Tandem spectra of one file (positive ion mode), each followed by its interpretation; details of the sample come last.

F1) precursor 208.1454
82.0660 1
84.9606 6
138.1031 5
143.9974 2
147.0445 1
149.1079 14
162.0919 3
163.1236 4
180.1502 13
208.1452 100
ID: Ion formula probably C11H18N3O+. Estimated probability 0.64. RT 147 s.
Peak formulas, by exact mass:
- m/z 82.0660 C5H8N+
- m/z 138.1031 C7H12N3+ (loss of C4H6O)
- m/z 149.1079 C9H13N2+ (loss of C2H5NO)
- m/z 162.0919 C10H12NO+ (loss of CH6N2)
- m/z 163.1236 C10H15N2+ (loss of CH3NO)
- m/z 180.1502 C10H18N3+ (loss of CO)
- m/z 208.1452 C11H18N3O+ (precursor)

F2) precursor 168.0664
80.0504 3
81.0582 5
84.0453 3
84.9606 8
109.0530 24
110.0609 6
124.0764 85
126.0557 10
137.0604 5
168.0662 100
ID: C8H10NO3+; most likely C8H9NO3 as [M+H]+. No structure assigned. Estimated probability 0.84. RT 147 s.
Peak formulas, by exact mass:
- m/z 109.0530 C6H7NO+•
- m/z 110.0609 C6H8NO+ (loss of C2H2O2)
- m/z 124.0764 C7H10NO+ (loss of CO2)
- m/z 126.0557 C6H8NO2+ (loss of C2H2O)
- m/z 168.0662 C8H10NO3+ (precursor)

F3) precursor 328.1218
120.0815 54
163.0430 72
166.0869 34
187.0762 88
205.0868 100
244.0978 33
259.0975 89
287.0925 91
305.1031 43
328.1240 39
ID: Small ions: 120.0815 C8H10N+. Formula: undetermined. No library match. RT 149 s.

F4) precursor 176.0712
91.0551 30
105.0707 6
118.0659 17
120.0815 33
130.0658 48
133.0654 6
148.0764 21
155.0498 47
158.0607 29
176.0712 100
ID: C10H10NO2+; most likely C10H9NO2 as [M+H]+. No structure assigned. Estimated probability 0.84. RT 150 s.
Peak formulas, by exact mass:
- m/z 91.0551 C7H7+ (loss of C3H3NO2)
- m/z 105.0707 C8H9+ (loss of C2HNO2)
- m/z 118.0659 C8H8N+ (loss of C2H2O2)
- m/z 120.0815 C8H10N+ (loss of C2O2)
- m/z 130.0658 C9H8N+ (loss of CH2O2)
- m/z 133.0654 C9H9O+ (loss of HNCO)
- m/z 148.0764 C9H10NO+ (loss of CO)
- m/z 158.0607 C10H8NO+ (loss of H2O)
- m/z 176.0712 C10H10NO2+ (precursor)

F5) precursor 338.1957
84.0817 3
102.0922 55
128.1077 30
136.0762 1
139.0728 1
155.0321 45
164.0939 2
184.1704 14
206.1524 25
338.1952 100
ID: Ion formula probably C16H29NNaO5+. Estimated probability 0.64. RT 151 s.
Chance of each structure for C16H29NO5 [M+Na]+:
- COC(=O)CCC(=O)OC1CC(C)(C)N(CCO)C(C)(C)C1 (in silico) 0.12
- not listed 0.88
Peak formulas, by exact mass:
- m/z 84.0817 C5H10N+
- m/z 102.0922 C5H12NO+
- m/z 128.1077 C7H14NO+
- m/z 155.0321 C5H8NaO4+
- m/z 184.1704 C11H22NO+
- m/z 206.1524 C11H21NNaO+
- m/z 338.1952 C16H29NNaO5+ (precursor)

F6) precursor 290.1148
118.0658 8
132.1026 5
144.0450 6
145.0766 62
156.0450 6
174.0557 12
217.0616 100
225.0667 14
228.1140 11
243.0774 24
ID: C14H16N3O4+; most likely C14H15N3O4 as [M+H]+. No structure assigned. Estimated probability 0.82. RT 151 s.
Peak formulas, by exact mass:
- m/z 118.0658 C8H8N+
- m/z 144.0450 C9H6NO+
- m/z 145.0766 C9H9N2+
- m/z 156.0450 C10H6NO+
- m/z 174.0557 C10H8NO2+
- m/z 217.0616 C11H9N2O3+ (loss of C3H7NO)
- m/z 225.0667 C13H9N2O2+ (loss of CH7NO2)
- m/z 228.1140 C13H14N3O+ (loss of CH2O3)
- m/z 243.0774 C13H11N2O3+ (loss of CH5NO)

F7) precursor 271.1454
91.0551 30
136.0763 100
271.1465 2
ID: Ion formula probably C16H19N2O2+. Estimated probability 0.87. RT 151 s.
Peak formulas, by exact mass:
- m/z 91.0551 C7H7+
- m/z 136.0763 C8H10NO+
- m/z 271.1465 C16H19N2O2+ (precursor)

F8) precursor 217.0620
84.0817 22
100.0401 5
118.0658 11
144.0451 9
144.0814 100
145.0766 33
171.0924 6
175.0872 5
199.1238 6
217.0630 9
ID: Small ions: 145.0766 C9H9N2+, 118.0658 C8H8N+. Formula: undetermined. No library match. RT 151 s.

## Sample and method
The study covers: Epicoccum, Bacillus
Instrument: Q Exactive
Preparation in this study: Crude extracts of 1 L cultures grown for 1 week; analysed on a Q Exactive mass spectrometer.
Material: crude extract of culture
Time: 1 week
Project: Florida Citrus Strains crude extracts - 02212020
